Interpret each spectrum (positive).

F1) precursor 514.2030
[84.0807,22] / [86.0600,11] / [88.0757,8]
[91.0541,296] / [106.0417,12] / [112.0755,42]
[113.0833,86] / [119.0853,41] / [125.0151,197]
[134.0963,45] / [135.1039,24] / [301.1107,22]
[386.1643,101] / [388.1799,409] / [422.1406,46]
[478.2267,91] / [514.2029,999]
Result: Best ion formula, uncertain: C25H33NNaO9+. This ion alone may not settle the call. tR 5.5 min.

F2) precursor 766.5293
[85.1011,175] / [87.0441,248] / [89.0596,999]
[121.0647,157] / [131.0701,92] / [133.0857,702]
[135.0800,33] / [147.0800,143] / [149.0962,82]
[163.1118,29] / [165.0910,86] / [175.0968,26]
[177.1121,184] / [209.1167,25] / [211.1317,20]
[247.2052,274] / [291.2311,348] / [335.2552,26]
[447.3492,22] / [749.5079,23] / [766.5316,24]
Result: [M+NH4]+ of C39H72O13; a weak lead is CCCCCCCCCc1ccc(OCCOCCOCCOCCOCCOCCOCCOCCOCCOCCOCCOCCO)cc1 or something close to it. tR 5.5 min.
Annotated peaks: 85.1011 C6H13+; 87.0441 C4H7O2+; 89.0596 C4H9O2+; 121.0647 C8H9O+; 131.0701 C6H11O3+; 133.0857 C6H13O3+; 147.0800 C10H11O+; 149.0962 C10H13O+; 165.0910 C10H13O2+; 177.1121 C8H17O4+; 247.2052 C17H27O+; 291.2311 C19H31O2+; 766.5316 precursor
Candidates for C39H72O13 [M+NH4]+, with the chance of each: 33% CCCCCCCCCc1ccc(OCCOCCOCCOCCOCCOCCOCCOCCOCCOCCOCCOCCO)cc1; 4% CCCCCCC(C)(C)c1ccc(OCCOCCOCCOCCOCCOCCOCCOCCOCCOCCOCCOCCO)cc1; 63% none of these

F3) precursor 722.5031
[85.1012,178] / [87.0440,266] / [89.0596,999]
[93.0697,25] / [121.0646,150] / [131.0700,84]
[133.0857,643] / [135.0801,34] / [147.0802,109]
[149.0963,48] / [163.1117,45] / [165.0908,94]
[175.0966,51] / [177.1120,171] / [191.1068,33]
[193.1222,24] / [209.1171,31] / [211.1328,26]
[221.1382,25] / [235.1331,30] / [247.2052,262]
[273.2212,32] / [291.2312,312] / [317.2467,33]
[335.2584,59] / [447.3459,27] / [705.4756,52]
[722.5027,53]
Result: [M+NH4]+ of C37H68O12; a weak lead is CCCCCCCCCc1ccc(OCCOCCOCCOCCOCCOCCOCCOCCOCCOCCOCCO)cc1 or something close to it. Class: Phenol ethers. tR 5.5 min.
Annotated peaks: 85.1012 C6H13+; 87.0440 C4H7O2+; 89.0596 C4H9O2+; 121.0646 C8H9O+; 131.0700 C6H11O3+; 133.0857 C6H13O3+; 147.0802 C10H11O+; 149.0963 C10H13O+; 163.1117 C11H15O+; 165.0908 C10H13O2+; 175.0966 C8H15O4+; 177.1120 C8H17O4+; 247.2052 C17H27O+; 291.2312 C19H31O2+; 335.2584 C21H35O3+; 705.4756 C37H69O12+ (loss of NH3); 722.5027 precursor
Candidates for C37H68O12 [M+NH4]+, with the chance of each: 37% CCCCCCCCCc1ccc(OCCOCCOCCOCCOCCOCCOCCOCCOCCOCCOCCO)cc1; 11% CCCCCCC(C)(C)c1ccc(OCCOCCOCCOCCOCCOCCOCCOCCOCCOCCOCCO)cc1; 6% CCC(C)CCC(CC)c1ccc(OCCOCCOCCOCCOCCOCCOCCOCCOCCOCCOCCO)cc1; 46% none of these

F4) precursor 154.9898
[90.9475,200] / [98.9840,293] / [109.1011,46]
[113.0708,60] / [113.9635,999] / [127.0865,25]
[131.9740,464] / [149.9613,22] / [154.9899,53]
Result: Reads as inorganic or metal-containing ion. tR 5.6 min.

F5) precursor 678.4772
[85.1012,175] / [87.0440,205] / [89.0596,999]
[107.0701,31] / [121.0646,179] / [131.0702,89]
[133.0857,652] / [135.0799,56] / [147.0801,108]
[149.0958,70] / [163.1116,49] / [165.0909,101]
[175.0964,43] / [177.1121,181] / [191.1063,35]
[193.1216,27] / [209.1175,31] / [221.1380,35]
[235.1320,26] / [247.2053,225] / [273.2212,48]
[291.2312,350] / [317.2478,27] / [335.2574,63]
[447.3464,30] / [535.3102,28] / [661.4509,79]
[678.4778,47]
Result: [M+NH4]+ of C35H64O11; a weak lead is CCCCCCCCCc1ccc(OCCOCCOCCOCCOCCOCCOCCOCCOCCOCCO)cc1 or something close to it. tR 5.6 min.
Annotated peaks: 85.1012 C6H13+; 87.0440 C4H7O2+; 89.0596 C4H9O2+; 121.0646 C8H9O+; 131.0702 C6H11O3+; 133.0857 C6H13O3+; 135.0799 C9H11O+; 147.0801 C10H11O+; 149.0958 C10H13O+; 163.1116 C11H15O+; 165.0909 C10H13O2+; 175.0964 C8H15O4+; 177.1121 C8H17O4+; 247.2053 C17H27O+; 273.2212 C19H29O+; 291.2312 C19H31O2+; 335.2574 C21H35O3+; 661.4509 C35H65O11+ (loss of NH3); 678.4778 precursor
Candidates for C35H64O11 [M+NH4]+, with the chance of each: 18% CCCCCCCCCc1ccc(OCCOCCOCCOCCOCCOCCOCCOCCOCCOCCO)cc1; 14% CCCCCCC(C)(C)c1ccc(OCCOCCOCCOCCOCCOCCOCCOCCOCCOCCO)cc1; 6% CC(C)CC(C)CC(C)c1ccc(OCCOCCOCCOCCOCCOCCOCCOCCOCCOCCO)cc1; 62% none of these

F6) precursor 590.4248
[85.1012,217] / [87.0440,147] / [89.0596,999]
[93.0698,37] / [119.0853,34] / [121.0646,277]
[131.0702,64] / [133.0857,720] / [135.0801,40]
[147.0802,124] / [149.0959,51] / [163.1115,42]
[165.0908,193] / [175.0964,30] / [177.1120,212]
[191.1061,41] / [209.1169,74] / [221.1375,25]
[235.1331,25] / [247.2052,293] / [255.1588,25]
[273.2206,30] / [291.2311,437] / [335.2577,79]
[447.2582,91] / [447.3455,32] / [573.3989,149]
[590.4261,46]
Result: [M+NH4]+ of C31H56O9; a weak lead is CCCCCCCCCc1ccc(OCCOCCOCCOCCOCCOCCOCCOCCO)cc1 or something close to it. Class: Phenol ethers. tR 5.6 min.
Annotated peaks: 85.1012 C6H13+; 87.0440 C4H7O2+; 121.0646 C8H9O+; 131.0702 C6H11O3+; 147.0802 C10H11O+; 149.0959 C10H13O+; 163.1115 C11H15O+; 165.0908 C10H13O2+; 191.1061 C12H15O2+; 209.1169 C12H17O3+; 247.2052 C17H27O+; 291.2311 C19H31O2+; 447.2582 C22H39O9+; 573.3989 C31H57O9+ (loss of NH3); 590.4261 precursor
Candidates for C31H56O9 [M+NH4]+, with the chance of each: 30% CCCCCCCCCc1ccc(OCCOCCOCCOCCOCCOCCOCCOCCO)cc1; 20% CCCCCCC(C)(C)c1ccc(OCCOCCOCCOCCOCCOCCOCCOCCO)cc1; 50% none of these

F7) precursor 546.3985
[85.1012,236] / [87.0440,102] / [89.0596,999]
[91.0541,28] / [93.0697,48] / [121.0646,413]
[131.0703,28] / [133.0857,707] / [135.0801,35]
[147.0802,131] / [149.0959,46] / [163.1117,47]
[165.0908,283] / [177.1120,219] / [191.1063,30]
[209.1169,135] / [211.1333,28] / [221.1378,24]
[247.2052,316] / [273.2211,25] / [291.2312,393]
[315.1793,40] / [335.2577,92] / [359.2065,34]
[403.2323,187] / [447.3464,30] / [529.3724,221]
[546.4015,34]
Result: [M+NH4]+ of C29H52O8; a weak lead is CCCCCCCCCc1ccc(OCCOCCOCCOCCOCCOCCOCCO)cc1 or something close to it. tR 5.6 min.
Annotated peaks: 85.1012 C6H13+; 87.0440 C4H7O2+; 93.0697 C7H9+; 121.0646 C8H9O+; 147.0802 C10H11O+; 149.0959 C10H13O+; 163.1117 C11H15O+; 165.0908 C10H13O2+; 209.1169 C12H17O3+; 247.2052 C17H27O+; 291.2312 C19H31O2+; 315.1793 C16H27O6+; 403.2323 C20H35O8+; 529.3724 C29H53O8+ (loss of NH3); 546.4015 precursor
Candidates for C29H52O8 [M+NH4]+, with the chance of each: 22% CCCCCCCCCc1ccc(OCCOCCOCCOCCOCCOCCOCCO)cc1; 18% CCCCCCC(C)(C)c1ccc(OCCOCCOCCOCCOCCOCCOCCO)cc1; 60% none of these

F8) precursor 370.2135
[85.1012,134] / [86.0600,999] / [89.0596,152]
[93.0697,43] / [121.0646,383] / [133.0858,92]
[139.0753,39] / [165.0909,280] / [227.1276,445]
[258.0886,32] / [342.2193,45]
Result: Ranked ion formulas (unconfirmed): C19H33NO4P+, score 0.36. Low-mass fragments fit 133.0858 C6H13O3+, 121.0646 C8H9O+, 89.0596 C4H9O2+, 86.0600 C4H8NO+, 85.1012 C6H13+. tR 5.6 min.

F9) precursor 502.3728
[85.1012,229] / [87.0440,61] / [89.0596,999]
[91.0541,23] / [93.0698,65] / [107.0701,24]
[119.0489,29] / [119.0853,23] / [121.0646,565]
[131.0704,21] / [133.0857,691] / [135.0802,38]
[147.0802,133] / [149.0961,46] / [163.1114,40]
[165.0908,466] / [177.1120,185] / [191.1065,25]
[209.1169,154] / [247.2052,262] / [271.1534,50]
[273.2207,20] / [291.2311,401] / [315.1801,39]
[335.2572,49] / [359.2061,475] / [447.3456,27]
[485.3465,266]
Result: [M+NH4]+ of C27H48O7; a weak lead is CCCCCCCCCc1ccc(OCCOCCOCCOCCOCCOCCO)cc1 or something close to it. tR 5.6 min.
Annotated peaks: 85.1012 C6H13+; 87.0440 C4H7O2+; 93.0698 C7H9+; 121.0646 C8H9O+; 147.0802 C10H11O+; 149.0961 C10H13O+; 165.0908 C10H13O2+; 209.1169 C12H17O3+; 247.2052 C17H27O+; 271.1534 C14H23O5+; 359.2061 C18H31O7+; 485.3465 C27H49O7+ (loss of NH3)
Candidates for C27H48O7 [M+NH4]+, with the chance of each: 21% CCCCCCC(C)(C)c1ccc(OCCOCCOCCOCCOCCOCCO)cc1; 14% CCCCCCCCCc1ccc(OCCOCCOCCOCCOCCOCCO)cc1; 65% none of these

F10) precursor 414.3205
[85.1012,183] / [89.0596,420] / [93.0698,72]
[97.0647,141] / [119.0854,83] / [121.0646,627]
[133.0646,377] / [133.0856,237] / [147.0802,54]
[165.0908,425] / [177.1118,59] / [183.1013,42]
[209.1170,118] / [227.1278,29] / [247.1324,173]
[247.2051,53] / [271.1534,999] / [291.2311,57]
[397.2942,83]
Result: C23H44NO5+; most likely C23H40O5 as [M+NH4]+. No structure assigned. tR 5.6 min.
Annotated peaks: 85.1012 C6H13+; 93.0698 C7H9+; 97.0647 C6H9O+; 119.0854 C9H11+; 121.0646 C8H9O+; 133.0646 C9H9O+; 147.0802 C10H11O+; 165.0908 C10H13O2+; 183.1013 C10H15O3+; 209.1170 C12H17O3+; 271.1534 C14H23O5+; 397.2942 C23H41O5+ (loss of NH3)
Candidates for C23H40O5 [M+NH4]+, with the chance of each: 30% CCCCCCC(C)(C)c1ccc(OCCOCCOCCOCCO)cc1; 70% none of these

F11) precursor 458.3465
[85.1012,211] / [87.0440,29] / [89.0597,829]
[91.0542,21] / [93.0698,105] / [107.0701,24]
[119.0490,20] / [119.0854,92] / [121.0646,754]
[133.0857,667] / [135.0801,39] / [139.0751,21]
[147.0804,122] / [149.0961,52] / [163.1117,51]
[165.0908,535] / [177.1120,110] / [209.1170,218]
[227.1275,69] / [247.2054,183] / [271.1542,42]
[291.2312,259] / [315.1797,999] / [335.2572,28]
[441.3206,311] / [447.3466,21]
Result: [M+NH4]+ of C25H44O6; a weak lead is CCCCCCCCCc1ccc(OCCOCCOCCOCCOCCO)cc1 or something close to it. tR 5.7 min.
Annotated peaks: 85.1012 C6H13+; 93.0698 C7H9+; 119.0854 C9H11+; 121.0646 C8H9O+; 147.0804 C10H11O+; 149.0961 C10H13O+; 163.1117 C11H15O+; 165.0908 C10H13O2+; 209.1170 C12H17O3+; 227.1275 C12H19O4+; 247.2054 C17H27O+; 271.1542 C14H23O5+; 315.1797 C16H27O6+; 441.3206 C25H45O6+ (loss of NH3)
Candidates for C25H44O6 [M+NH4]+, with the chance of each: 28% CCCCCCC(C)(C)c1ccc(OCCOCCOCCOCCOCCO)cc1; 14% CCCCCCCCCc1ccc(OCCOCCOCCOCCOCCO)cc1; 58% none of these

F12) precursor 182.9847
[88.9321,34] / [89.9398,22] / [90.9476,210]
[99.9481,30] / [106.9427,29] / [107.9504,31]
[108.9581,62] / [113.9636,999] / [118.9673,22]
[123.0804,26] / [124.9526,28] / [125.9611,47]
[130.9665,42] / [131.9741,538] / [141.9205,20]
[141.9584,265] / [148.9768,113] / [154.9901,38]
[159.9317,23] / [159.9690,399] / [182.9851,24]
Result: Probably not a sample metabolite as such: iron adduct ion, FeC5H7N2O2+. tR 5.7 min.

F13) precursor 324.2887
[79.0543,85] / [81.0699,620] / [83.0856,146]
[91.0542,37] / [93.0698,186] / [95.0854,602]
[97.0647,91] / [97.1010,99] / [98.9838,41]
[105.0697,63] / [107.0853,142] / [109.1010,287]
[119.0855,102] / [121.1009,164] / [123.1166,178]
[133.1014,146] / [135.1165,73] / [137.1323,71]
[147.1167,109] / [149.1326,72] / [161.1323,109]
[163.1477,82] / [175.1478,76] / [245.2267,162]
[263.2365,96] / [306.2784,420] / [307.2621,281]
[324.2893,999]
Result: C20H38NO2+; most likely C20H37NO2 as [M+H]+. No structure assigned. tR 5.7 min.
Annotated peaks: 79.0543 C6H7+; 81.0699 C6H9+; 83.0856 C6H11+; 91.0542 C7H7+; 93.0698 C7H9+; 95.0854 C7H11+; 97.0647 C6H9O+; 97.1010 C7H13+; 105.0697 C8H9+; 107.0853 C8H11+; 109.1010 C8H13+; 119.0855 C9H11+; 121.1009 C9H13+; 123.1166 C9H15+; 133.1014 C10H13+; 135.1165 C10H15+; 137.1323 C10H17+; 147.1167 C11H15+; 149.1326 C11H17+; 161.1323 C12H17+; 163.1477 C12H19+; 175.1478 C13H19+; 245.2267 C18H29+ (loss of C2H9NO2); 263.2365 C18H31O+ (loss of C2H7NO); 306.2784 C20H36NO+ (loss of H2O); 307.2621 C20H35O2+ (loss of NH3); 324.2893 precursor

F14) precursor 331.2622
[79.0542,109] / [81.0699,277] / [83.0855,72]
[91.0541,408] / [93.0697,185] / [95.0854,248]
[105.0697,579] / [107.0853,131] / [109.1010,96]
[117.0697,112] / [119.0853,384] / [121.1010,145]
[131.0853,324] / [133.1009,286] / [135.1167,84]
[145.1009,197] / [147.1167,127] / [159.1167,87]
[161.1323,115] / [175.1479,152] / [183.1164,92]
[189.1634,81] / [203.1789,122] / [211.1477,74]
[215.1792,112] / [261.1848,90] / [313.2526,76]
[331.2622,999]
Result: C22H35O2+; most likely C22H34O2 as [M+H]+. No structure assigned. Class: Fatty Acyls. tR 5.7 min.
Annotated peaks: 79.0542 C6H7+; 81.0699 C6H9+; 83.0855 C6H11+; 91.0541 C7H7+; 93.0697 C7H9+; 95.0854 C7H11+; 105.0697 C8H9+; 107.0853 C8H11+; 109.1010 C8H13+; 117.0697 C9H9+; 119.0853 C9H11+; 121.1010 C9H13+; 131.0853 C10H11+; 133.1009 C10H13+; 135.1167 C10H15+; 145.1009 C11H13+; 147.1167 C11H15+; 159.1167 C12H15+; 161.1323 C12H17+; 175.1479 C13H19+; 189.1634 C14H21+; 203.1789 C15H23+; 215.1792 C16H23+; 261.1848 C17H25O2+ (loss of C5H10); 313.2526 C22H33O+ (loss of H2O); 331.2622 precursor

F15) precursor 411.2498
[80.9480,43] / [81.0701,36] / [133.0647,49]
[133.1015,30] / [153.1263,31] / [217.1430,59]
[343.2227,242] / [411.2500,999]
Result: Ranked ion formulas (unconfirmed): C19H40O7P+, score 0.54; C24H36NaO4+, score 0.15. The first would be C19H39O7P as [M+H]+. Under C19H40O7P+: fragment formulas: 343.2227 C15H36O6P+, 217.1430 C11H21O4+, 153.1263 C10H17O+, 133.1015 C10H13+, 133.0647 C9H9O+, 81.0701 C6H9+. tR 5.7 min.

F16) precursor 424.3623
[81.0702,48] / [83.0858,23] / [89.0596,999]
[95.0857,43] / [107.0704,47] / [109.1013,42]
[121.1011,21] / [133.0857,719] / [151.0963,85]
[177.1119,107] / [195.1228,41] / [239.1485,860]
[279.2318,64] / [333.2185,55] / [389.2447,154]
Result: Likely Laureth-5, CCCCCCCCCCCCOCCOCCOCCOCCOCCO or a close isomer (C22H46O6, [M+NH4]+). Class: Organooxygen compounds. tR 5.7 min.
Annotated peaks: 81.0702 C6H9+; 95.0857 C7H11+; 107.0704 C4H11O3+; 109.1013 C8H13+; 151.0963 C6H15O4+; 195.1228 C8H19O5+; 239.1485 C10H23O6+
Candidates for C22H46O6 [M+NH4]+, with the chance of each: 78% Laureth-5, CCCCCCCCCCCCOCCOCCOCCOCCOCCO; 22% none of these

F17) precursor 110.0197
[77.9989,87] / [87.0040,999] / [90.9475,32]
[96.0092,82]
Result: Probably not a sample metabolite as such: magnesium adduct ion, MgC2H4N3O+. A better scan would help confirm this. tR 5.7 min.

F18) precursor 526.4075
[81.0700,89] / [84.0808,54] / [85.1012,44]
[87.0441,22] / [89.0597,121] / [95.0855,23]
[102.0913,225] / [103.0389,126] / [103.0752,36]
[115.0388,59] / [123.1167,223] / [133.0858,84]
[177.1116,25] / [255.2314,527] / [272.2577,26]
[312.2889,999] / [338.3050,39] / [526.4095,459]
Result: Ranked ion formulas (unconfirmed): C30H56NO6+, score 0.66. Under C30H56NO6+: fragments: 312.2889 C19H38NO2+, 255.2314 C16H31O2+, 123.1167 C9H15+, 115.0388 C5H7O3+, 103.0389 C4H7O3+, 85.1012 C6H13+, 81.0700 C6H9+. tR 5.7 min.

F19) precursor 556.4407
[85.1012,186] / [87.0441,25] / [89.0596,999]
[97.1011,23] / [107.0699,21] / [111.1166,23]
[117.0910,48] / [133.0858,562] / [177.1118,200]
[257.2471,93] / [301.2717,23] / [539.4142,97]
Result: [M+NH4]+ of C28H58O9; a weak lead is Octaethylene glycol monododecyl ether, CCCCCCCCCCCCOCCOCCOCCOCCOCCOCCOCCOCCO or something close to it. tR 5.8 min.
Annotated peaks: 85.1012 C6H13+; 89.0596 C4H9O2+; 117.0910 C6H13O2+; 133.0858 C6H13O3+; 177.1118 C8H17O4+; 257.2471 C16H33O2+; 539.4142 C28H59O9+ (loss of NH3)
Candidates for C28H58O9 [M+NH4]+, with the chance of each: 58% Octaethylene glycol monododecyl ether, CCCCCCCCCCCCOCCOCCOCCOCCOCCOCCOCCOCCO; 42% none of these

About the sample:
Organism: Homo sapiens
Instrument: Q Exactive
Study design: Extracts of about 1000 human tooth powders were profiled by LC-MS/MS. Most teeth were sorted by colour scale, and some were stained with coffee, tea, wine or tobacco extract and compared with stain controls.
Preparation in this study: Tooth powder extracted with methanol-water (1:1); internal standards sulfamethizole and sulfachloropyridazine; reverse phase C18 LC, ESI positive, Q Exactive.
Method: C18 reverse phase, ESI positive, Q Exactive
Material: tooth powder
Extract: methanol-water (1:1)
Clinical group: no disease reported
Title: phase2 1000 teeth
Tags: Teeth, Stains
Repository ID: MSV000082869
